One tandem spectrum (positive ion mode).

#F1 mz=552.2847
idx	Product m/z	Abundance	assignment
1	327.3052	6
2	465.2159	100	C30H29N2O3+ loss of C4H9NO
3	483.1636	7
4	492.3401	8
5	494.1472	17
6	525.1927	9
7	533.6321	9
8	534.4200	10
9	535.4735	9
10	543.9446	6
Result: Ion formula probably C34H38N3O4+. (p = 0.52). Retention time: 269 s.

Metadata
Organism or sample type: Homo sapiens
Acquired on: LTQ Velos ETD
Study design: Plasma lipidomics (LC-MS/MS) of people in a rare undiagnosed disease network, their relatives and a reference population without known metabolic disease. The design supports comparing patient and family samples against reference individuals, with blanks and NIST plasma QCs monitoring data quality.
Method: LC-MS/MS lipidomics positive mode
Material: blood plasma
Clinical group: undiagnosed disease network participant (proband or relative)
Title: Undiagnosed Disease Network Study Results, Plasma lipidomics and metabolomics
